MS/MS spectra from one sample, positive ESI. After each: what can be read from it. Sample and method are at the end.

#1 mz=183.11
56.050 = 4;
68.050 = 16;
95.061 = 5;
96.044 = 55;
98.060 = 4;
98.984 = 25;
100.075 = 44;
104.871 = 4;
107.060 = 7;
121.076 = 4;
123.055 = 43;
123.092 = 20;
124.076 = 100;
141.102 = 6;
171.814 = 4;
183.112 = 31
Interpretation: Low-mass fragments fit 141.102 C7H13N2O+, 107.060 C6H7N2+, 100.075 C5H10NO+. No formula scored well. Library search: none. Retention 6.1 min.

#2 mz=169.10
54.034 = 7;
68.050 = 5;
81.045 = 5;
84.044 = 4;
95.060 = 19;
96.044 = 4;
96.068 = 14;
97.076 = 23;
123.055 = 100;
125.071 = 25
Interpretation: No formula scored well. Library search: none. Retention 6.1 min.

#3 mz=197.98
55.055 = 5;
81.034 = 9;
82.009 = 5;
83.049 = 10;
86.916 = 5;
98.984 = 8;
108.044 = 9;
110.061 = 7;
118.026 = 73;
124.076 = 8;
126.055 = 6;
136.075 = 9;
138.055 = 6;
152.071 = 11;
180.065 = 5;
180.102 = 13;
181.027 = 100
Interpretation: No formula scored well. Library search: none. Retention 6.1 min.

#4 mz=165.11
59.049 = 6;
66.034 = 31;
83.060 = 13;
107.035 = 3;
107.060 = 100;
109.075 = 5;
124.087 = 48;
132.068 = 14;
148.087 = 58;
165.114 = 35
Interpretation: Low-mass fragments fit 83.060 C4H7N2+. No formula scored well. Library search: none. Retention 6.1 min.

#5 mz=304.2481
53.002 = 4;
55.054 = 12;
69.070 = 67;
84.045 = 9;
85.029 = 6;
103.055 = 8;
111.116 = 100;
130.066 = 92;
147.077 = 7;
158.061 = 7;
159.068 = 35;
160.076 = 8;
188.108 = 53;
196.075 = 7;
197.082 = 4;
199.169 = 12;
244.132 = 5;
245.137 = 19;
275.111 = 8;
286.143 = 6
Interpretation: Low-mass fragments fit 111.116 C8H15+, 103.055 C8H7+, 85.029 C4H5O2+, 84.045 C4H6NO+, 69.070 C5H9+, 55.054 C4H7+. No formula scored well. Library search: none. Retention 6.1 min.

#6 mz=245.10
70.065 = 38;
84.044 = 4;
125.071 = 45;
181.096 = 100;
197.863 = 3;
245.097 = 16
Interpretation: Low-mass fragments fit 125.071 C6H9N2O+, 70.065 C4H8N+. Commonly read as 70.065 (proline immonium), though other structures fit. No formula scored well. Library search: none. Retention 6.1 min.

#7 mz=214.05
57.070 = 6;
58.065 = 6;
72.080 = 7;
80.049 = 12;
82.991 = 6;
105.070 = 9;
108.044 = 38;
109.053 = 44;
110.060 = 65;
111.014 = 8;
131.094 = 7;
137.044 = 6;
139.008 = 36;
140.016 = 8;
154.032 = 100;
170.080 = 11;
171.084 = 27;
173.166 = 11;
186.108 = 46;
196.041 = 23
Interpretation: Low-mass fragments fit 108.044 C6H6NO+, 58.065 C3H8N+. No formula scored well. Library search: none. Retention 6.2 min.

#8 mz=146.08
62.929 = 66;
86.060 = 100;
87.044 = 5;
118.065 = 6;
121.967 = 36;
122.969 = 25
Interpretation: Low-mass fragments fit 87.044 C4H7O2+, 86.060 C4H8NO+. No formula scored well. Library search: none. Retention 6.2 min.

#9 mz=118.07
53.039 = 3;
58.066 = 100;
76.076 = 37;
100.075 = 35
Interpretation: Low-mass fragments fit 58.066 C3H8N+. No formula scored well. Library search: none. Retention 6.2 min.

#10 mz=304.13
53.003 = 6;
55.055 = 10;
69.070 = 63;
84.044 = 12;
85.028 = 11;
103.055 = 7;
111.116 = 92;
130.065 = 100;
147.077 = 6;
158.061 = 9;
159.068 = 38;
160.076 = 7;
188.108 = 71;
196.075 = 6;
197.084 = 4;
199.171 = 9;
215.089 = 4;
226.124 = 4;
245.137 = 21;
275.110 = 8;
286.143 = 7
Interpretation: Low-mass fragments fit 130.065 C9H8N+, 103.055 C8H7+, 85.028 C4H5O2+, 84.044 C4H6NO+, 69.070 C5H9+. Commonly read as 130.065 (indole methylene), though other structures fit. No formula scored well. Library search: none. Retention 6.2 min.

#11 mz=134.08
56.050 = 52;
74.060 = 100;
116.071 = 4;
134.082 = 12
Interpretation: Low-mass fragments fit 74.060 C3H8NO+, 56.050 C3H6N+. No formula scored well. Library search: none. Retention 6.2 min.

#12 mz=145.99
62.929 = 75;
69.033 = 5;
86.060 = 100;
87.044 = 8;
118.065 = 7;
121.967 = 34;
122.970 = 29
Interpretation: Likely inorganic or metal-containing ion. Retention 6.2 min.

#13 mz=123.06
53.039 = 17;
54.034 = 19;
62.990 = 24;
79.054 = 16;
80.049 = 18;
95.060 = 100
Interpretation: No formula scored well. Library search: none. Retention 6.3 min.

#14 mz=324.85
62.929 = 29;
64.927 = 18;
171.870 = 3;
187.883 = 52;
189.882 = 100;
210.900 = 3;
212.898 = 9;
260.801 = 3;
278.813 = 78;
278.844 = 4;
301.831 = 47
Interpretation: Likely inorganic or metal-containing ion. Retention 6.3 min.

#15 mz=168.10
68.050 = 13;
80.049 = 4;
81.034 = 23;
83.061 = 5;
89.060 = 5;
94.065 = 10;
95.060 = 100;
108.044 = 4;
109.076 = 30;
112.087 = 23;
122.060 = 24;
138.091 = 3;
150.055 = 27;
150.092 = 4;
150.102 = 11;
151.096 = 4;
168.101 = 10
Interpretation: Low-mass fragments fit 122.060 C7H8NO+, 112.087 C5H10N3+, 109.076 C6H9N2+, 95.060 C5H7N2+, 94.065 C6H8N+, 89.060 C4H9O2+. No formula scored well. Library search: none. Retention 6.3 min.

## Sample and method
Sample origin: Homo sapiens
Acquired on: Q Exactive
Study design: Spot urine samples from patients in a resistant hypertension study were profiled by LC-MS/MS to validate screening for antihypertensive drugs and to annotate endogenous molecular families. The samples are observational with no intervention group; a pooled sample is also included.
Extract: chloroform/methanol/water (1:3:1)
Material: urine
Smoking: NonSmoker
Clinical group: resistant hypertension patients
Method: pHILIC, Q Exactive, positive mode MS/MS
Data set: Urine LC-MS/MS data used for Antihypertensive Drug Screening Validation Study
